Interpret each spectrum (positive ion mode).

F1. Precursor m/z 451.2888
(449.2618; 25); (448.2968; 5); (432.2537; 4); (431.2466; 5); (371.1183; 6)
(316.1356; 5); (295.1755; 8) "C13H27O7+"; (277.1692; 9); (243.1259; 11); (219.1219; 6) "C10H19O5+"
(215.1644; 22) "C12H23O3+"; (207.0960; 6); (177.1131; 6) "C8H17O4+"; (175.1417; 5); (173.1173; 13) "C9H17O3+"
(161.0895; 6); (158.1260; 7); (157.1222; 100) "C9H17O2+"; (143.1080; 5); (133.0843; 12)
(125.0961; 5) "C8H13O+"; (121.0417; 5); (117.0916; 18) "C6H13O2+"; (117.0544; 4) "C5H9O3+"; (115.0774; 11)
(103.0392; 27) "C4H7O3+"; (101.0976; 10); (99.0806; 31) "C6H11O+"
Likely formula C22H42O9 ([M+H]+, ion C22H43O9+). This scan alone may not settle the call. Estimated probability 0.82. It comes off at 4.9 min.

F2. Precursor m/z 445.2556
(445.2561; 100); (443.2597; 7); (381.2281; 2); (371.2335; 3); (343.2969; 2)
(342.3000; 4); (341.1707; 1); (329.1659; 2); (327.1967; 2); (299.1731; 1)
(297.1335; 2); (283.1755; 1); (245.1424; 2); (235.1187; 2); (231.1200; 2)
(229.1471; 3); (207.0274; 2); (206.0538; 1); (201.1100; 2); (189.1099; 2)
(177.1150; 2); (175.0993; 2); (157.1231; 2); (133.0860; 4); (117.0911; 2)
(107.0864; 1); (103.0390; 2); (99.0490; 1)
Tentative composition C21H42KO7+. This ion alone may not settle the call. It comes off at 5.2 min.

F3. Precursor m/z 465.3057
(465.3023; 5) "C23H45O9+ precursor"; (309.1873; 3); (291.1792; 2); (251.1510; 4); (233.1381; 4) "C11H21O5+"
(216.1687; 4); (215.1637; 18) "C12H23O3+"; (175.1331; 8) "C9H19O3+"; (175.0977; 4) "C8H15O4+"; (158.1266; 10)
(157.1223; 100) "C9H17O2+"; (117.0907; 7) "C6H13O2+"; (117.0556; 7) "C5H9O3+"; (115.0747; 7) "C6H11O2+"; (101.0956; 5) "C6H13O+"
(100.0852; 2); (99.0814; 30) "C6H11O+"
Tentative composition C23H45O9+. Estimated probability 0.76. It comes off at 5.3 min.

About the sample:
Study organism: Homo sapiens
Acquired on: maXis
Preparation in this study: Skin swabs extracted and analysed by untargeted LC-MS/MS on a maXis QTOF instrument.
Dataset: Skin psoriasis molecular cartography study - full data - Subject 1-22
Tags: Skin, Psoriasis
Accession: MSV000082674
